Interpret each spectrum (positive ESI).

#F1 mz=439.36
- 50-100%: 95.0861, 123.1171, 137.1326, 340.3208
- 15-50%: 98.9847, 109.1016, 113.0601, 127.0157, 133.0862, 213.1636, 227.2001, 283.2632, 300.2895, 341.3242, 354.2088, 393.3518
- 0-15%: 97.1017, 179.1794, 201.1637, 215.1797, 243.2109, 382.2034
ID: Small ions: 137.1326 C10H17+, 123.1171 C9H15+, 113.0601 C6H9O2+, 109.1016 C8H13+, 97.1017 C7H13+, 95.0861 C7H11+. No confident formula. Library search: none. It comes off at 2019 s.

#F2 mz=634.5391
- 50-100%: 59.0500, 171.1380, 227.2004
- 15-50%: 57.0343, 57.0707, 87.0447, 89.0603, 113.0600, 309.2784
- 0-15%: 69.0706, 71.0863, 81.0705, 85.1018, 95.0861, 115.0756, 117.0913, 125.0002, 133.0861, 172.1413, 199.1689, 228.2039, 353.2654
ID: Small ions: 117.0913 C6H13O2+, 115.0756 C6H11O2+, 113.0600 C6H9O2+, 95.0861 C7H11+, 89.0603 C4H9O2+, 87.0447 C4H7O2+, 85.1018 C6H13+, 81.0705 C6H9+, 71.0863 C5H11+, 69.0706 C5H9+, 59.0500 C3H7O+, 57.0707 C4H9+. Often a marker: 89.0603 (polyethylene glycol unit); isomers are possible. No confident formula. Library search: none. It comes off at 2018 s.

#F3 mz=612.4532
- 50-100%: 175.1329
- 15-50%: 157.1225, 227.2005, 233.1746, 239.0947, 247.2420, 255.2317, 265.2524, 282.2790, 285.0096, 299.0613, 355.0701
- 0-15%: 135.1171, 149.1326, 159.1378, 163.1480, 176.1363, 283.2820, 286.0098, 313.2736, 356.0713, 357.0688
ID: Small ions: 135.1171 C10H15+. No confident formula. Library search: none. It comes off at 2016 s.

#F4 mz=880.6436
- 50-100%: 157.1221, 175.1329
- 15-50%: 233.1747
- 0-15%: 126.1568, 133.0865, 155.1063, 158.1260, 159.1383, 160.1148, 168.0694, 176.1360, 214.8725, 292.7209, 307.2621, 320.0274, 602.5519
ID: Small ions: 159.1383 C9H19O2+. No confident formula. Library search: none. It comes off at 2016 s.

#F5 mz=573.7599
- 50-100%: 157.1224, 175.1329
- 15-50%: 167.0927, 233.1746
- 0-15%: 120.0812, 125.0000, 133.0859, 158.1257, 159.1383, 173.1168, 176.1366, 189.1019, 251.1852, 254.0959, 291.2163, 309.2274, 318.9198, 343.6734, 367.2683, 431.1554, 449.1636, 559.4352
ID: Small ions: 159.1383 C9H19O2+, 120.0812 C8H10N+. No confident formula. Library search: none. It comes off at 2014 s.

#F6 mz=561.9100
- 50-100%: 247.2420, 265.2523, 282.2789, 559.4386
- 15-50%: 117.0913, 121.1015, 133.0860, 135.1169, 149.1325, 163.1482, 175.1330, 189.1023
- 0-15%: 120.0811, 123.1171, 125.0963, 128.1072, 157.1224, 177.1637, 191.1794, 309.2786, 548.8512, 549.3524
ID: Small ions: 128.1072 C7H14NO+, 125.0963 C8H13O+, 123.1171 C9H15+, 121.1015 C9H13+, 120.0811 C8H10N+, 117.0913 C6H13O2+. No confident formula. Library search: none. It comes off at 2017 s.

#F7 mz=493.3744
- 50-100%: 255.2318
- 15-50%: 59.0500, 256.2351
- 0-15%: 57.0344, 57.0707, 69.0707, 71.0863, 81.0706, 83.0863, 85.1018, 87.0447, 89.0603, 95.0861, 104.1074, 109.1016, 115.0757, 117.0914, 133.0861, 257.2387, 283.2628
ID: Small ions: 89.0603 C4H9O2+, 59.0500 C3H7O+. No confident formula. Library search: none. It comes off at 2020 s.

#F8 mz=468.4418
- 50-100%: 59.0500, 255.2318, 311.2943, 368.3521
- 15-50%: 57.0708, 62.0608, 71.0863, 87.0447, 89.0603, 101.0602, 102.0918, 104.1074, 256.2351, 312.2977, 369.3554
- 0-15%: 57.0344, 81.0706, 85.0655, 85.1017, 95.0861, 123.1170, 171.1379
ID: Small ions: 123.1170 C9H15+, 104.1074 C5H14NO+, 102.0918 C5H12NO+, 101.0602 C5H9O2+, 95.0861 C7H11+, 89.0603 C4H9O2+, 87.0447 C4H7O2+, 85.1017 C6H13+, 85.0655 C5H9O+, 81.0706 C6H9+, 71.0863 C5H11+, 62.0608 C2H8NO+, 59.0500 C3H7O+. Often a marker: 104.1074 (choline), 89.0603 (polyethylene glycol unit); isomers are possible. No confident formula. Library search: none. It comes off at 2019 s.

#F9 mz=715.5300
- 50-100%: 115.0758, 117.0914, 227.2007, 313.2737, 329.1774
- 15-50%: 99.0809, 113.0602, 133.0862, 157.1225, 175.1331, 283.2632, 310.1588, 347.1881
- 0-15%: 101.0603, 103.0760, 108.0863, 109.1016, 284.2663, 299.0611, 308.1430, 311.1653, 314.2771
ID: Small ions: 117.0914 C6H13O2+, 115.0758 C6H11O2+, 113.0602 C6H9O2+, 109.1016 C8H13+, 103.0760 C5H11O2+, 101.0603 C5H9O2+, 99.0809 C6H11O+. No confident formula. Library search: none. It comes off at 2013 s.

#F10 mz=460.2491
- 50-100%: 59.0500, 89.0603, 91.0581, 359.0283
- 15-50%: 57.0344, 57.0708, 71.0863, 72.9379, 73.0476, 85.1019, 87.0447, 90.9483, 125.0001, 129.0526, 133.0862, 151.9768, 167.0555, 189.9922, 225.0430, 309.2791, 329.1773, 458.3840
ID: Small ions: 89.0603 C4H9O2+, 87.0447 C4H7O2+, 85.1019 C6H13+, 71.0863 C5H11+. Often a marker: 89.0603 (polyethylene glycol unit); isomers are possible. No confident formula. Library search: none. It comes off at 2014 s.

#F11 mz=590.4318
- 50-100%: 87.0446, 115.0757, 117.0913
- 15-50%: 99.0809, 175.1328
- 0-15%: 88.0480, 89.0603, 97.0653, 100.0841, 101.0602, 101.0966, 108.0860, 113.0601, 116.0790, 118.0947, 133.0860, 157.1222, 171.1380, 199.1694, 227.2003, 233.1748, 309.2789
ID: Small ions: 117.0913 C6H13O2+, 115.0757 C6H11O2+, 101.0966 C6H13O+, 99.0809 C6H11O+, 97.0653 C6H9O+, 89.0603 C4H9O2+, 87.0446 C4H7O2+. No confident formula. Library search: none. It comes off at 2017 s.

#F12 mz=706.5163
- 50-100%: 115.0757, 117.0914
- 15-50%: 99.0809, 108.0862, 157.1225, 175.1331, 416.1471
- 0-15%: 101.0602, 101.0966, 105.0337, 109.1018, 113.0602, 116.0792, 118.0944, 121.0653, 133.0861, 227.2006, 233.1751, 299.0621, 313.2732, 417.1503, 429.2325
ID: Small ions: 121.0653 C8H9O+, 117.0914 C6H13O2+, 115.0757 C6H11O2+, 113.0602 C6H9O2+, 109.1018 C8H13+, 101.0966 C6H13O+, 101.0602 C5H9O2+, 99.0809 C6H11O+. No confident formula. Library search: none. It comes off at 2015 s.

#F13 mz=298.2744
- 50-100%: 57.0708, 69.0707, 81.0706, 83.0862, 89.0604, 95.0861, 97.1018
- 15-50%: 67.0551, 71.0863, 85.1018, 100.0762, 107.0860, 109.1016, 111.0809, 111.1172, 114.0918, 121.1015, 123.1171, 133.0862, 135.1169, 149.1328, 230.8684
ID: Small ions: 123.1171 C9H15+, 114.0918 C6H12NO+, 111.1172 C8H15+, 111.0809 C7H11O+, 109.1016 C8H13+, 100.0762 C5H10NO+, 97.1018 C7H13+, 95.0861 C7H11+, 89.0604 C4H9O2+, 85.1018 C6H13+, 83.0862 C6H11+, 81.0706 C6H9+, 71.0863 C5H11+, 69.0707 C5H9+, 67.0551 C5H7+. Often a marker: 89.0604 (polyethylene glycol unit); isomers are possible. No confident formula. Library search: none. It comes off at 2015 s.

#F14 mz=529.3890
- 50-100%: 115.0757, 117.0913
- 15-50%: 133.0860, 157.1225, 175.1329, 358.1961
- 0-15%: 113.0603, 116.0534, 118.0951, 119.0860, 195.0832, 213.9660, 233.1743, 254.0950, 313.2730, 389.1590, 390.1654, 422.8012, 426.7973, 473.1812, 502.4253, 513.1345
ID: Small ions: 119.0860 C9H11+, 117.0913 C6H13O2+, 115.0757 C6H11O2+, 113.0603 C6H9O2+. No confident formula. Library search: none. It comes off at 2015 s.

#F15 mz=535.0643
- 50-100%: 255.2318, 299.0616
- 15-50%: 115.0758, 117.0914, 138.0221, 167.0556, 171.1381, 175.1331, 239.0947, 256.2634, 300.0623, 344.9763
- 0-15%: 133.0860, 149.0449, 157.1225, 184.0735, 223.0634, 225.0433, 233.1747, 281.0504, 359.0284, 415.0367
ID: Small ions: 117.0914 C6H13O2+, 115.0758 C6H11O2+. No confident formula. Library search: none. It comes off at 2014 s.

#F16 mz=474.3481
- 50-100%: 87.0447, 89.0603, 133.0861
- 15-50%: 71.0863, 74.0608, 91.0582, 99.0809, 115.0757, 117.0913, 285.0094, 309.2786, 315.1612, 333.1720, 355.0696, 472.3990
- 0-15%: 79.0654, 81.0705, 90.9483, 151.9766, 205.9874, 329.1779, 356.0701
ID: Small ions: 117.0913 C6H13O2+, 115.0757 C6H11O2+, 99.0809 C6H11O+, 89.0603 C4H9O2+, 87.0447 C4H7O2+, 81.0705 C6H9+, 74.0608 C3H8NO+, 71.0863 C5H11+. Often a marker: 89.0603 (polyethylene glycol unit); isomers are possible. No confident formula. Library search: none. It comes off at 2019 s.

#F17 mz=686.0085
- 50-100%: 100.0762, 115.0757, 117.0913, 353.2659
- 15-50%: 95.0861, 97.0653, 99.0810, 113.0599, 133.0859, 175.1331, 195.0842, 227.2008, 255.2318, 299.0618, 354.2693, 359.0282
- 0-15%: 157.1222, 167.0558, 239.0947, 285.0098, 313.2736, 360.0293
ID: Small ions: 117.0913 C6H13O2+, 115.0757 C6H11O2+, 113.0599 C6H9O2+, 100.0762 C5H10NO+, 99.0810 C6H11O+, 97.0653 C6H9O+, 95.0861 C7H11+. No confident formula. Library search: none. It comes off at 2018 s.

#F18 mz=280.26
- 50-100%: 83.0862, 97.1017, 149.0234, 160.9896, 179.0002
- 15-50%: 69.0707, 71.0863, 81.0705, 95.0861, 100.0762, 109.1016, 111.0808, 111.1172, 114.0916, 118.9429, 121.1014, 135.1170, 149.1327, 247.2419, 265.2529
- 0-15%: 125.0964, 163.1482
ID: Small ions: 71.0863 C5H11+, 69.0707 C5H9+. No confident formula. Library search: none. It comes off at 2015 s.

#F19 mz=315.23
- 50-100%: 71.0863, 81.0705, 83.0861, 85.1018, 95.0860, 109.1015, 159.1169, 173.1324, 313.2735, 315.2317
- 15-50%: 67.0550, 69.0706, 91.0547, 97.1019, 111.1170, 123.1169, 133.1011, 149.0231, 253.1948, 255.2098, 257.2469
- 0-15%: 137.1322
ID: Small ions: 123.1169 C9H15+, 111.1170 C8H15+, 109.1015 C8H13+, 97.1019 C7H13+, 95.0860 C7H11+, 91.0547 C7H7+, 85.1018 C6H13+, 83.0861 C6H11+, 81.0705 C6H9+, 71.0863 C5H11+, 69.0706 C5H9+, 67.0550 C5H7+. Often a marker: 91.0547 (benzyl or tropylium); isomers are possible. No confident formula. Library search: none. It comes off at 2016 s.

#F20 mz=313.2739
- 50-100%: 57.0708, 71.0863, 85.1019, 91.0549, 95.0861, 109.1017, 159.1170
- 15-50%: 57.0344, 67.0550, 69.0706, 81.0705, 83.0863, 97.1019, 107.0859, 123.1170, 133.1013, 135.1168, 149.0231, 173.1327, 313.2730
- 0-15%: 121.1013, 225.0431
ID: Small ions: 123.1170 C9H15+, 109.1017 C8H13+, 107.0859 C8H11+, 97.1019 C7H13+, 95.0861 C7H11+, 91.0549 C7H7+, 85.1019 C6H13+, 83.0863 C6H11+, 81.0705 C6H9+, 71.0863 C5H11+, 69.0706 C5H9+, 67.0550 C5H7+. Often a marker: 91.0549 (benzyl or tropylium); isomers are possible. No confident formula. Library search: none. It comes off at 2020 s.

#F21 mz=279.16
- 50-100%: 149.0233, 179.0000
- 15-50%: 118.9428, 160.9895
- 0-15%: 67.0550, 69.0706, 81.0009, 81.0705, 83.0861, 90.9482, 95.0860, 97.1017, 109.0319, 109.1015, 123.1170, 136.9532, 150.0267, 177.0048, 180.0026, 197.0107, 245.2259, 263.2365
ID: Small ions: 109.1015 C8H13+, 95.0860 C7H11+, 81.0705 C6H9+. No confident formula. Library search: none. It comes off at 2018 s.

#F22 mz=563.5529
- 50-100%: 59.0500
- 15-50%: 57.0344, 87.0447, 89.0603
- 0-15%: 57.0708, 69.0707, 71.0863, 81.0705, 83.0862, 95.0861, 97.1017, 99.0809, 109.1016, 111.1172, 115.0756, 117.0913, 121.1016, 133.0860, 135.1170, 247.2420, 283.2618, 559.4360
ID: Small ions: 135.1170 C10H15+, 121.1016 C9H13+, 117.0913 C6H13O2+, 115.0756 C6H11O2+, 111.1172 C8H15+, 109.1016 C8H13+, 99.0809 C6H11O+, 97.1017 C7H13+, 95.0861 C7H11+, 89.0603 C4H9O2+, 87.0447 C4H7O2+, 83.0862 C6H11+, 81.0705 C6H9+, 71.0863 C5H11+, 69.0707 C5H9+, 59.0500 C3H7O+. Often a marker: 89.0603 (polyethylene glycol unit); isomers are possible. No confident formula. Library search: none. It comes off at 2016 s.

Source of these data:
Organism or sample type: Theonella swinhoei
Mass spectrometer: Q Exactive
Material: whole sponge
Strain: yellow chemotype
Project: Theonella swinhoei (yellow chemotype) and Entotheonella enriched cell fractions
